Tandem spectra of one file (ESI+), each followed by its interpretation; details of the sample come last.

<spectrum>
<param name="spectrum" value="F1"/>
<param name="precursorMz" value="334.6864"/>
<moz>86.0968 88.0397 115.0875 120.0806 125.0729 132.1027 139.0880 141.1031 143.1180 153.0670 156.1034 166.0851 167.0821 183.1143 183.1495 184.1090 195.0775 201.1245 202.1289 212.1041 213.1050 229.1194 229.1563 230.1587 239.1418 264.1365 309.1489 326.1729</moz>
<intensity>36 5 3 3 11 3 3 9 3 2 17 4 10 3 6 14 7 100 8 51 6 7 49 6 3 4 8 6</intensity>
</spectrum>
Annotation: Small ions: 88.0397 C3H6NO2+, 86.0968 C5H12N+. No formula scored well. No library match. tR 153 s.

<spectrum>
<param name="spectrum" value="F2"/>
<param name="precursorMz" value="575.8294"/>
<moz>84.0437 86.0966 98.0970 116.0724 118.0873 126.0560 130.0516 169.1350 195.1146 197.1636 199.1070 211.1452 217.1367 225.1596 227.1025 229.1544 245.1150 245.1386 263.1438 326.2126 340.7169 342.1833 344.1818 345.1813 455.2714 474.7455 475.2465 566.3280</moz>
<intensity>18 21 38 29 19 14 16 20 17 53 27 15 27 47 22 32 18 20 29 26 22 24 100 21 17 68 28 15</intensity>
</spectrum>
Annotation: Small ions: 98.0970 C6H12N+, 86.0966 C5H12N+, 84.0437 C4H6NO+. No formula scored well. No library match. tR 178 s.

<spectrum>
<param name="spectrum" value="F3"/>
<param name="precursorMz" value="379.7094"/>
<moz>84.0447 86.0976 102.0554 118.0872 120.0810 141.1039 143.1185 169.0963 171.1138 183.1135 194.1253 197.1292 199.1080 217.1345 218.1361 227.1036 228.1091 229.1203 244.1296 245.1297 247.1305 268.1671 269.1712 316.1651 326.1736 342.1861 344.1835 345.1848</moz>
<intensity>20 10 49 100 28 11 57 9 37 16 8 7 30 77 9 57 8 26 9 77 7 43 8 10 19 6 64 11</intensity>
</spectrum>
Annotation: Small ions: 143.1185 C7H15N2O+, 120.0810 C8H10N+, 102.0554 C4H8NO2+, 84.0447 C4H6NO+. No formula scored well. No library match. tR 161 s.

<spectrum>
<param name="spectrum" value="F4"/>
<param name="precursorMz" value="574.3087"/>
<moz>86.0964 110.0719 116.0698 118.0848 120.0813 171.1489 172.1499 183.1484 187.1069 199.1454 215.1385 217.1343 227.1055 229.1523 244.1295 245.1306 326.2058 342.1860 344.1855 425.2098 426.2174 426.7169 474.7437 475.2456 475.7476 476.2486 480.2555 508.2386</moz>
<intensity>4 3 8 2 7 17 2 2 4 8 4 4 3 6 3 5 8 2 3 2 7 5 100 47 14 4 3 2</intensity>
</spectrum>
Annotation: Best ion formula, uncertain: C25H44N5O10+. The call may need more than this one scan. Much of the strong signal is not assigned to this ion. tR 167 s.

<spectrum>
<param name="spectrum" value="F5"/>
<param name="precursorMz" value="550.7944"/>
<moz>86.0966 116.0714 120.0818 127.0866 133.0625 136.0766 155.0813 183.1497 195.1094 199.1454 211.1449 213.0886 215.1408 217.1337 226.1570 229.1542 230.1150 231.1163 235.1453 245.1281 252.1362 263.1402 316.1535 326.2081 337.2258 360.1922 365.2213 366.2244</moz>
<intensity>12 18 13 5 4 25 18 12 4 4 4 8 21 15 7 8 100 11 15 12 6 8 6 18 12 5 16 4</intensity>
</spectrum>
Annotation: Small ions: 116.0714 C5H10NO2+, 86.0966 C5H12N+. No formula scored well. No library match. tR 164 s.

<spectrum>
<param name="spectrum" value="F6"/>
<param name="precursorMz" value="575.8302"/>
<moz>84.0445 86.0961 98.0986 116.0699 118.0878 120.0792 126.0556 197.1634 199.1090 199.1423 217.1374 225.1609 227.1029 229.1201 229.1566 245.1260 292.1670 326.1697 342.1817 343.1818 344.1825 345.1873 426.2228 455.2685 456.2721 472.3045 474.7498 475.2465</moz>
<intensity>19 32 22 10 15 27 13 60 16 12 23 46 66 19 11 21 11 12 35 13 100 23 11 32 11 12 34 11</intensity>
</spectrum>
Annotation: Small ions: 126.0556 C6H8NO2+, 116.0699 C5H10NO2+, 86.0961 C5H12N+, 84.0445 C4H6NO+. No formula scored well. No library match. tR 183 s.

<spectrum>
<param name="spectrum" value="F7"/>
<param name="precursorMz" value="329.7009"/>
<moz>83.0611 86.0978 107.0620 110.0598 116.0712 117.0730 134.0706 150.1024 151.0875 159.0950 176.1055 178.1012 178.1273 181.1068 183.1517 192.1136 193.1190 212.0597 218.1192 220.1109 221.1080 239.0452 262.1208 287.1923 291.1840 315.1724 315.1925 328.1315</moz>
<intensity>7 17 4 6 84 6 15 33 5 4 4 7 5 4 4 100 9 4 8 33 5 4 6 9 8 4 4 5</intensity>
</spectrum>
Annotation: Small ions: 116.0712 C5H10NO2+, 83.0611 C4H7N2+. No formula scored well. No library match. tR 171 s.

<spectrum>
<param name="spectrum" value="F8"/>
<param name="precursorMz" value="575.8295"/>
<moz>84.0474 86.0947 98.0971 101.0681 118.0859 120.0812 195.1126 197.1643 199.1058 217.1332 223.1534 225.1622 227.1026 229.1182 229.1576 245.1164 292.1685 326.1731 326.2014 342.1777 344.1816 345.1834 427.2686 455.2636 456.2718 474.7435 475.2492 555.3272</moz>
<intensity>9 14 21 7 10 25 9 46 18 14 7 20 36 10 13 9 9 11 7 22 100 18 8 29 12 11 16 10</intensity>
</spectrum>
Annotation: Small ions: 120.0812 C8H10N+, 118.0859 C5H12NO2+, 98.0971 C6H12N+. No formula scored well. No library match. tR 183 s.

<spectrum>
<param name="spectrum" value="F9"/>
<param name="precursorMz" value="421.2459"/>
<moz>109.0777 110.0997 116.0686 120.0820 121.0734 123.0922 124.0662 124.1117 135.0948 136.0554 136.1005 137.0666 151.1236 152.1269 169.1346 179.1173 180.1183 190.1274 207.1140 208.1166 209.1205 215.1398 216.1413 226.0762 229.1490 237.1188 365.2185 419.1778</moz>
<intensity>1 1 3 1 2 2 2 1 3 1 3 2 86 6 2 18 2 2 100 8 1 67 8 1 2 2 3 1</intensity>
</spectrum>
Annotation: Ion C21H33N4O5+, likely [M+H]+ of C21H32N4O5; structure open. Class: Carboxylic acids and derivatives. tR 176 s.

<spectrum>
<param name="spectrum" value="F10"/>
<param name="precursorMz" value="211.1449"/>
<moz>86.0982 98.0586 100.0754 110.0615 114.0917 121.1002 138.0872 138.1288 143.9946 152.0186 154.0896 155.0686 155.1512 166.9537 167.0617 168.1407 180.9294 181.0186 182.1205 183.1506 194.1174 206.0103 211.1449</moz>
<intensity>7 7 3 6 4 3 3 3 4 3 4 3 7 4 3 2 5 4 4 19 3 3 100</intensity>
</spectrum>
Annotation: Precursor loses NH3 to 194.1174, CO to 183.1506. The ion is C11H19N2O2+. tR 185 s.

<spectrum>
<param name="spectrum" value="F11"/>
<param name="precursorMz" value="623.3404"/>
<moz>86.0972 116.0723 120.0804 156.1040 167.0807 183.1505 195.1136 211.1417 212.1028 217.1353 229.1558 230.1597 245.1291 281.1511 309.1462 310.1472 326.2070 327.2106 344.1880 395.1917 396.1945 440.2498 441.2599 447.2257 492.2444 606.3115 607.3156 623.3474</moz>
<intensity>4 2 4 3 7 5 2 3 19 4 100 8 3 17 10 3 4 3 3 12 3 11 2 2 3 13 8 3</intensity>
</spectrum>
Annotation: Precursor loses NH3 to 606.3115. Ion C29H47N6O9+, likely [M+H]+ of C29H46N6O9; structure open. tR 174 s.

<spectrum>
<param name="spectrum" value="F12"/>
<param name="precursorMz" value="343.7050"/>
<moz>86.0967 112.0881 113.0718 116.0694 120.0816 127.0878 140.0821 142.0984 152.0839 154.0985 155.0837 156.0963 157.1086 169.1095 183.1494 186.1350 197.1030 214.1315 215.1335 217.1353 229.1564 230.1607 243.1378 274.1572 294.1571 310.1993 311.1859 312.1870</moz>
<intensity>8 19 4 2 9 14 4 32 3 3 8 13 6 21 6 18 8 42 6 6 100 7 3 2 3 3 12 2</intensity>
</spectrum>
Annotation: Small ions: 120.0816 C8H10N+, 86.0967 C5H12N+. No formula scored well. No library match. tR 153 s.

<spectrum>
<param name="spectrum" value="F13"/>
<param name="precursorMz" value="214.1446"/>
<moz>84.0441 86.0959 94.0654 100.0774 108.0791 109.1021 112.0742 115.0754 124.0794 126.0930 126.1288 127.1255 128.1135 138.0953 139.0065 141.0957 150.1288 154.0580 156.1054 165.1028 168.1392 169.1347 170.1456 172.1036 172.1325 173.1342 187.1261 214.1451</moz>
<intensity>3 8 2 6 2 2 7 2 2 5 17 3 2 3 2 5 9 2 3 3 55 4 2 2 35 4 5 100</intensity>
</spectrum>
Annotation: Precursor loses C2H2O to 172.1325, CH2O2 to 168.1392, CH2O2 + H2O to 150.1288. Small ions: 86.0959 C5H12N+, 84.0441 C4H6NO+. No formula scored well. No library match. tR 178 s.

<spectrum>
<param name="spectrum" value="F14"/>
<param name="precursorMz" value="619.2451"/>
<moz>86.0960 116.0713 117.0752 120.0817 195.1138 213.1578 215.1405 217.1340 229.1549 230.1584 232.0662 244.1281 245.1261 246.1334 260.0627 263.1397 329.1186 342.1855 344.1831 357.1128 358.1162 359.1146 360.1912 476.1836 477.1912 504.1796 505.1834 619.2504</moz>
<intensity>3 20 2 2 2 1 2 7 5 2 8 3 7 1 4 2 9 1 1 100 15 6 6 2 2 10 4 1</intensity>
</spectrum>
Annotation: Ion C29H39N4O9S+, likely [M+H]+ of C29H38N4O9S; structure open. tR 176 s.

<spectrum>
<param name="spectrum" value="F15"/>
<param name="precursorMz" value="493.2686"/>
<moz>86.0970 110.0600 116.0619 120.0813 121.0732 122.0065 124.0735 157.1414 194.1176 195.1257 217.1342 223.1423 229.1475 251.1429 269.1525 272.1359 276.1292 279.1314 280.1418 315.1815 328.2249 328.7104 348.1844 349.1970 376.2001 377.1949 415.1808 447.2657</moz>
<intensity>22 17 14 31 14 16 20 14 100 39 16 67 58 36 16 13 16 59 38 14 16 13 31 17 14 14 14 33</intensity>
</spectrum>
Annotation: Ion C24H37N4O7+, likely [M+H]+ of C24H36N4O7; structure open. A better scan would help confirm this. tR 185 s.

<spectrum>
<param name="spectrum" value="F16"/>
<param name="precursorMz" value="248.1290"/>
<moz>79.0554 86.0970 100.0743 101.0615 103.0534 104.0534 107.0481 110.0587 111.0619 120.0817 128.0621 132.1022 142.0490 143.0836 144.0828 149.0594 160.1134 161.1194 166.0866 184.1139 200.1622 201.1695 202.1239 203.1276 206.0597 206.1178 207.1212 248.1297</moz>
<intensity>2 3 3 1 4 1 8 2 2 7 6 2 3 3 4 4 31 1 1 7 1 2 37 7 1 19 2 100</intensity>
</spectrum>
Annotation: Precursor loses C2H2O to 206.1178, CH2O2 to 202.1239, CH2O2 + H2O to 184.1139. Small ions: 142.0490 C6H8NO3+, 86.0970 C5H12N+. No formula scored well. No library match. tR 180 s.

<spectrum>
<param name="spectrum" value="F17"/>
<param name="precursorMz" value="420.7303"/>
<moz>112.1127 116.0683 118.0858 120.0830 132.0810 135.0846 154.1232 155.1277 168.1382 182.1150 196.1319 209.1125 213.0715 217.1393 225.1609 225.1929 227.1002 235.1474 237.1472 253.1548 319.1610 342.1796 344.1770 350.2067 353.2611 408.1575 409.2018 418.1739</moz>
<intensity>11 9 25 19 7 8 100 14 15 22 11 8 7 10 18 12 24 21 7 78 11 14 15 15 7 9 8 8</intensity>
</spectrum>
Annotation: Small ions: 154.1232 C9H16NO+, 132.0810 C9H10N+, 118.0858 C5H12NO2+, 112.1127 C7H14N+. No formula scored well. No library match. tR 187 s.

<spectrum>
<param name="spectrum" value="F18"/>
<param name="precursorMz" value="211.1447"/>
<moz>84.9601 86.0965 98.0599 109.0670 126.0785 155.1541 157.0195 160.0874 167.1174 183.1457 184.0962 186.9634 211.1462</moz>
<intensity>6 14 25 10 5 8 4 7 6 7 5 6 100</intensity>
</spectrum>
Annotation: Small ions: 155.1541 C9H19N2+, 86.0965 C5H12N+. No formula scored well. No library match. tR 182 s.

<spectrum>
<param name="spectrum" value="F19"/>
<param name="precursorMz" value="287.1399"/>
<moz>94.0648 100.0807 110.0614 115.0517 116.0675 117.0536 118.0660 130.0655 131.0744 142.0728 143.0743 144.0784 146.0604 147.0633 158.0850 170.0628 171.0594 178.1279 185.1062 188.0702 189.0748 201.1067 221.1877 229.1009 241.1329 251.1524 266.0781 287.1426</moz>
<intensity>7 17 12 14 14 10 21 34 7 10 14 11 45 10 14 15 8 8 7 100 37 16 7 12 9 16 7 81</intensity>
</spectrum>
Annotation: Small ions: 130.0655 C9H8N+, 118.0660 C8H8N+, 117.0536 C5H9O3+, 94.0648 C6H8N+. No formula scored well. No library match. tR 181 s.

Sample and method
Species named by the depositors: Homo sapiens
Instrument: maXis
Study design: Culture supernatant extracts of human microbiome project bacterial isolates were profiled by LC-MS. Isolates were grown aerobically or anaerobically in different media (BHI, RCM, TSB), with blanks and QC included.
Sample metadata: method: C18 reverse phase, positive ESI, maXis Impact HD; medium: tryptic soy broth; strain: Klebsiella sp. 1 1 55; material: culture supernatant; setting: aerobic; extract: SPE, 100% methanol elution
Study: HMP cultures full set
Keywords: bacteria, cultures, gut
Accession: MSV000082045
